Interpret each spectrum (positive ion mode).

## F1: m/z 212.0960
strong (>30%): 41.0383 [C3H5+] 58.0650 [C3H8N+ dimethyliminium]
medium (5-30%): 42.0336 [C2H4N+] 44.0492 [C2H6N+] 45.0330 [C2H5O+] 72.0803 [C4H10N+] 88.0755 [C4H10NO+]
weak (<5%): 43.0551 46.0649 [C2H8N+] 59.0489 [C3H7O+] 70.0665 86.0968 90.0909 123.0110 [C3H7O3S+ loss of C4H11NO] 168.0689
What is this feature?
Likely C[N+](C)(CCO)CCCS(=O)(=O)[O-] (C7H18NO4S, [M]+). Class: Organic sulfonic acids and derivatives. Observed at 3.2 min.
Ranked candidates for C7H17NO4S [M]+: C[N+](C)(CCO)CCCS(=O)(=O)[O-] (81%); none of these (19%)

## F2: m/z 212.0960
strong (>30%): 90.0915 [C4H12NO+] 123.0112 [C3H7O3S+ loss of C4H11NO] 212.0951 [C7H18NO4S+ (precursor)]
medium (5-30%): 41.0384 [C3H5+] 45.0332 [C2H5O+] 58.0652 [C3H8N+] 59.0486 [C3H7O+] 72.0806 [C4H10N+] 168.0685 [C5H14NO3S+ loss of C2H4O]
weak (<5%): 43.0185 46.0645 [C2H8N+] 84.0815 86.0950 88.0759 [C4H10NO+] 89.0594 123.0601 123.0703 166.0511
Identity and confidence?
The ion is C7H18NO4S+. Class: Organic sulfonic acids and derivatives. Observed at 3.2 min.
Ranked candidates for C7H17NO4S [M+H]+: C[N+](C)(CCO)CCCS(=O)(=O)[O-] (30%); none of these (70%)

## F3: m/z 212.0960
strong (>30%): 41.0384 [C3H5+] 58.0651 [C3H8N+ dimethyliminium]
medium (5-30%): 44.0495 [C2H6N+] 45.0337 [C2H5O+] 46.0646 [C2H8N+] 59.0488 [C3H7O+] 72.0807 [C4H10N+] 88.0758 [C4H10NO+]
weak (<5%): 42.0331 57.0570 70.0639 86.0962 123.0109 [C3H7O3S+ loss of C4H11NO] 168.0669
What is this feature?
Likely C[N+](C)(CCO)CCCS(=O)(=O)[O-] (C7H18NO4S, [M]+). Observed at 3.2 min.
Ranked candidates for C7H17NO4S [M]+: C[N+](C)(CCO)CCCS(=O)(=O)[O-] (81%); none of these (19%)

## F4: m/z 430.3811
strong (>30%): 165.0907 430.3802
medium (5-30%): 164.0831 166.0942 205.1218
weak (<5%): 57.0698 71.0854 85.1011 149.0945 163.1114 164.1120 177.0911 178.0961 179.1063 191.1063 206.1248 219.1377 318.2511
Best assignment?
By mass alone: 165.0907 C10H13O2+, 163.1114 C11H15O+, 57.0698 C4H9+. Observed at 3.4 min.

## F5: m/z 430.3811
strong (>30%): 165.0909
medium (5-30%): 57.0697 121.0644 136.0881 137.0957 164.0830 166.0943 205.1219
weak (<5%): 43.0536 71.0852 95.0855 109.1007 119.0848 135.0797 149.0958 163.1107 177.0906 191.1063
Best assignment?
By mass alone: 165.0909 C10H13O2+, 137.0957 C9H13O+, 121.0644 C8H9O+, 57.0697 C4H9+. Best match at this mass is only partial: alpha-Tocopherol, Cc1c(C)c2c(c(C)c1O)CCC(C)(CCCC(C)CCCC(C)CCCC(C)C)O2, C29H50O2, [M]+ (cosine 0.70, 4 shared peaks). Observed at 3.4 min.

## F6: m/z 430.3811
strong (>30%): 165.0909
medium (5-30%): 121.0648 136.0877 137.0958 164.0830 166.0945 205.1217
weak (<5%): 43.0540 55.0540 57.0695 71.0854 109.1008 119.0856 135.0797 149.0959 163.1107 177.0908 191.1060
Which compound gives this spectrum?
By mass alone: 165.0909 C10H13O2+, 137.0958 C9H13O+, 121.0648 C8H9O+. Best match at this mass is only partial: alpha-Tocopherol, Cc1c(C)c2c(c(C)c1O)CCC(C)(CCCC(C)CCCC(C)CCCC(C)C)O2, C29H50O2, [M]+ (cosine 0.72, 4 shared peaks). Observed at 3.4 min.

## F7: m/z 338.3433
strong (>30%): 57.0697 [C4H9+] 69.0694 [C5H9+] 71.0857 [C5H11+] 81.0701 [C6H9+] 83.0853 [C6H11+] 95.0850 [C7H11+] 97.1007 [C7H13+] 100.0759 [C5H10NO+] 109.1004 [C8H13+] 111.1164 [C8H15+] 135.1172 [C10H15+]
medium (5-30%): 85.1007 [C6H13+] 114.0912 [C6H12NO+] 121.1007 [C9H13+] 125.0952 [C8H13O+] 149.1327 [C11H17+] 303.3036 [C22H39+ loss of H2O + NH3] 338.3413 [C22H44NO+ (precursor)]
What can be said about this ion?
Likely formula C22H43NO ([M+H]+, ion C22H44NO+). Observed at 3.6 min.

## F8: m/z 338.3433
strong (>30%): 57.0693 [C4H9+] 69.0697 [C5H9+] 71.0852 [C5H11+] 81.0698 [C6H9+] 83.0854 [C6H11+] 95.0854 [C7H11+] 97.1009 [C7H13+] 111.1156 135.1170 [C10H15+]
medium (5-30%): 85.1005 [C6H13+] 97.0646 [C6H9O+] 100.0757 [C5H10NO+] 109.1005 [C8H13+] 111.0804 [C7H11O+] 114.0909 [C6H12NO+] 149.1319 [C11H17+] 303.3043 [C22H39+ loss of H2O + NH3] 338.3428 [C22H44NO+ (precursor)]
Identity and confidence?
Likely formula C22H43NO ([M+H]+, ion C22H44NO+). Observed at 3.6 min.

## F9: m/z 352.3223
strong (>30%): 57.0689 [C4H9+] 67.0540 [C5H7+] 69.0695 [C5H9+] 81.0693 [C6H9+] 83.0850 [C6H11+] 95.0856 [C7H11+] 109.1008 [C8H13+] 123.1157 [C9H15+] 317.2842 [C22H37O+ loss of H2O + NH3] 335.2938 [C22H39O2+ loss of NH3]
medium (5-30%): 71.0855 [C5H11+] 97.1013 [C7H13+] 111.1172 [C8H15+] 121.1008 [C9H13+] 127.1113 [C8H15O+] 135.1158 [C10H15+] 137.1319 [C10H17+] 185.1530 [C11H21O2+]
Which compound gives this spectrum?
A weak lead: FA 22:3, C22H38O2, [M+NH4]+. Observed at 3.7 min.

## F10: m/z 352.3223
strong (>30%): 57.0699 [C4H9+] 67.0539 [C5H7+] 81.0700 [C6H9+] 83.0852 [C6H11+] 95.0851 [C7H11+] 109.1012 [C8H13+] 123.1165 [C9H15+] 335.2937 [C22H39O2+ loss of NH3]
medium (5-30%): 69.0697 [C5H9+] 71.0856 [C5H11+] 97.1008 [C7H13+] 121.1008 [C9H13+] 135.1167 [C10H15+] 137.1324 [C10H17+] 141.1276 [C9H17O+] 149.1323 [C11H17+] 151.1480 [C11H19+] 317.2832 [C22H37O+ loss of H2O + NH3]
Best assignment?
A weak lead: FA 22:3, C22H38O2, [M+NH4]+. Observed at 3.8 min.

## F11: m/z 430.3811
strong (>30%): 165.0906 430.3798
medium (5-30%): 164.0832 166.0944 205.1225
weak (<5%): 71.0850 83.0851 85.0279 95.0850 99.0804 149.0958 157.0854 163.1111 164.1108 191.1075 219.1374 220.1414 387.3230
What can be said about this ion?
By mass alone: 165.0906 C10H13O2+, 163.1111 C11H15O+, 71.0850 C5H11+. Observed at 4.1 min.

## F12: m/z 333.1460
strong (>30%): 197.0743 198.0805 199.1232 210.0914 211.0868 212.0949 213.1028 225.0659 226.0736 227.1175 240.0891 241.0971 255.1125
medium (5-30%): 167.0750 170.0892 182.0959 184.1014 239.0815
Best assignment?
Likely calcium adduct ion: CaC11H25N4O5+. Observed at 4.2 min.

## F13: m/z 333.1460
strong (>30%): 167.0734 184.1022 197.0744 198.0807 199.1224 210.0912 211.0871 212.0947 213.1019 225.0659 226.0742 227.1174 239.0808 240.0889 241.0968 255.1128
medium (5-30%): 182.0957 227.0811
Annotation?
Likely calcium adduct ion: CaC11H25N4O5+. Observed at 4.3 min.

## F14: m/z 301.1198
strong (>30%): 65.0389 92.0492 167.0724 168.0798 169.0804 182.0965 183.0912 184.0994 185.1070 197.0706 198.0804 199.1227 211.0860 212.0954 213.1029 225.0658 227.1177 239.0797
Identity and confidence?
Likely calcium adduct ion: CaC10H21N4O4+. Observed at 4.3 min.

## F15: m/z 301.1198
strong (>30%): 255.1132 [C15H15N2O2+ loss of CH2O2]
medium (5-30%): 70.0654 [C4H8N+] 116.0700 [C5H10NO2+] 180.1015 [C10H14NO2+] 210.0917 [C14H12NO+ loss of C2H5NO3] 212.1007 226.0729 227.0805 [C13H11N2O2+ loss of C3H6O2] 227.1188 240.0896 [C14H12N2O2+•] 241.0977 [C14H13N2O2+ loss of C2H4O2] 283.1072 [C16H15N2O3+ loss of H2O]
weak (<5%): 120.0442 [C7H6NO+] 122.0608 168.1381 184.1102 213.0999 229.0966
What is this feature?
Likely formula C16H16N2O4 ([M+H]+, ion C16H17N2O4+). Observed at 4.3 min.
Ranked candidates for C16H16N2O4 [M+H]+: C=CC1=C(C)C(=CC2=C(C)C(=CCC(=O)O)C(=O)N2)NC1=O (in silico) (5%); C=CC1=C(C)C(=O)NC1=CC1=C(C)C(=CCC(=O)O)C(=O)N1 (in silico) (5%); none of these (90%)

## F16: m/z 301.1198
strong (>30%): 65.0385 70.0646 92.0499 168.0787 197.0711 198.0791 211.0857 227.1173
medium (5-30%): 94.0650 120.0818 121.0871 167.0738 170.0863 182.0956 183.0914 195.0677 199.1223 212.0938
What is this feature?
Likely calcium adduct ion: CaC10H21N4O4+. Observed at 4.3 min.

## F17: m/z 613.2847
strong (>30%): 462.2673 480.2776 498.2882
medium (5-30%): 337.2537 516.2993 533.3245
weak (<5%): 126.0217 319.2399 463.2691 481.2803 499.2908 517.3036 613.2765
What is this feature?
The ion is C26H49N2O10S2+. Observed at 4.5 min.

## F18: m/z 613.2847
strong (>30%): 337.2523 462.2674
medium (5-30%): 126.0219 [C2H8NO3S+] 159.1168 [C12H15+] 199.1487 [C15H19+] 208.0627 209.1322 213.1635 [C16H21+] 227.1424 [C16H19O+] 227.1795 [C17H23+] 319.2418 [C24H31+] 480.2787 [C22H42NO10+]
weak (<5%): 185.1333 223.1482 241.1938 [C18H25+] 338.2547 354.1725 463.2707
What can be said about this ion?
The ion is C26H49N2O10S2+. Observed at 4.5 min.

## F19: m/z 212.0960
strong (>30%): 41.0380 [C3H5+] 45.0330 [C2H5O+] 58.0647 [C3H8N+ dimethyliminium]
medium (5-30%): 44.0491 [C2H6N+] 46.0650 [C2H8N+] 59.0488 [C3H7O+] 72.0802 [C4H10N+] 88.0753 [C4H10NO+] 123.0109 [C3H7O3S+ loss of C4H11NO]
weak (<5%): 42.0334 57.0565 70.0647 84.0797 86.0952
Best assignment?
Likely C[N+](C)(CCO)CCCS(=O)(=O)[O-] (C7H18NO4S, [M]+). Observed at 4.5 min.
Ranked candidates for C7H17NO4S [M]+: C[N+](C)(CCO)CCCS(=O)(=O)[O-] (81%); none of these (19%)

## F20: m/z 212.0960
strong (>30%): 41.0382 [C3H5+] 45.0330 [C2H5O+] 58.0648 [C3H8N+ dimethyliminium]
medium (5-30%): 44.0492 [C2H6N+] 46.0649 [C2H8N+] 59.0492 [C3H7O+] 72.0804 [C4H10N+] 88.0758 [C4H10NO+] 123.0114 [C3H7O3S+ loss of C4H11NO]
weak (<5%): 42.0335 [C2H4N+] 43.0418 55.0521 57.0568 70.0646 [C4H8N+] 86.0949
Identity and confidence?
Likely C[N+](C)(CCO)CCCS(=O)(=O)[O-] (C7H18NO4S, [M]+). Observed at 4.6 min.
Ranked candidates for C7H17NO4S [M]+: C[N+](C)(CCO)CCCS(=O)(=O)[O-] (81%); none of these (19%)

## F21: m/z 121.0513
strong (>30%): 94.0397 [C4H4N3+ loss of HCN] 121.0508 [C5H5N4+ (precursor)]
medium (5-30%): 67.0287 [C3H3N2+ loss of C2H2N2]
weak (<5%): 43.0294 52.0175 [C3H2N+ loss of C2H3N3] 77.0394
Annotation?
Likely Purine, c1ncc2nc[nH]c2n1 (C5H4N4, [M+H]+). Observed at 4.6 min.
Ranked candidates for C5H4N4 [M+H]+: Purine, c1ncc2nc[nH]c2n1 (86%); none of these (14%)

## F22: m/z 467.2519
strong (>30%): 84.0806 [C5H10N+] 191.1184 [C11H15N2O+] 318.2181 [C20H30O3+•] 362.2070 [C19H28N3O4+] 425.2378 [C20H33N4O6+ loss of C2H2O] 467.2484 [C22H35N4O7+ (precursor)]
medium (5-30%): 69.0689 [C5H9+] 86.0963 [C5H12N+] 110.0956 [C7H12N+] 130.0852 [C6H12NO2+] 193.1338 [C11H17N2O+] 210.1605 [C11H20N3O+] 252.1703 [C13H22N3O2+] 296.1620 [C16H24O5+•] 320.1964 [C17H26N3O3+] 379.2346 [C21H33NO5+•] 380.2203 381.2533
Best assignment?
Tentative composition C22H35N4O7+. Observed at 5.0 min.
Ranked candidates for C22H34N4O7 [M+H]+: CC(=O)NC(CCCCN=c1ccn(CCCCC(NC(C)=O)C(=O)O)c(C)c1O)C(=O)O (11%); none of these (89%)

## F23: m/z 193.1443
strong (>30%): 41.0381 [C3H5+] 59.0490 [C3H7O+]
medium (5-30%): 51.0220 [C4H3+] 53.0376 [C4H5+] 54.0330 55.0151 55.0533 [C4H7+] 57.0317 65.0371 70.0298 81.0335 [C5H5O+] 82.0641 93.0562 93.0666 96.0813 105.0667 107.0606 132.0799
Identity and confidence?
Tentative composition C9H21O4+. Observed at 5.0 min.

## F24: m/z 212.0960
strong (>30%): 41.0382 [C3H5+] 45.0331 [C2H5O+] 58.0648 [C3H8N+ dimethyliminium]
medium (5-30%): 44.0490 [C2H6N+] 46.0649 [C2H8N+] 59.0492 [C3H7O+] 70.0650 [C4H8N+] 72.0802 [C4H10N+] 88.0755 [C4H10NO+]
weak (<5%): 42.0329 [C2H4N+] 43.0415 56.0488 57.0566 86.0968 90.0905 123.0104
Identity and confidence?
Likely C[N+](C)(CCO)CCCS(=O)(=O)[O-] (C7H18NO4S, [M]+). Observed at 5.0 min.
Ranked candidates for C7H17NO4S [M]+: C[N+](C)(CCO)CCCS(=O)(=O)[O-] (81%); none of these (19%)

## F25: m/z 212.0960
strong (>30%): 90.0912 [C4H12NO+] 123.0109 [C3H7O3S+ loss of C4H11NO] 212.0951 [C7H18NO4S+ (precursor)]
medium (5-30%): 41.0382 [C3H5+] 45.0330 [C2H5O+] 46.0651 [C2H8N+] 58.0649 [C3H8N+] 59.0487 [C3H7O+] 72.0803 [C4H10N+] 89.0596 [C4H9O2+] 168.0694 [C5H14NO3S+ loss of C2H4O]
weak (<5%): 44.0492 86.0951 88.0755 [C4H10NO+] 124.0871 130.1219 133.0868 166.0530
What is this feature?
The ion is C7H18NO4S+. Observed at 5.1 min.
Ranked candidates for C7H17NO4S [M+H]+: C[N+](C)(CCO)CCCS(=O)(=O)[O-] (30%); none of these (70%)

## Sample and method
Source: Mus musculus
Instrument: Agilent 6545 series quadrupole
Strain: C57BL/6
Mouse group: B
Material: feces
Time: day 8
Dataset: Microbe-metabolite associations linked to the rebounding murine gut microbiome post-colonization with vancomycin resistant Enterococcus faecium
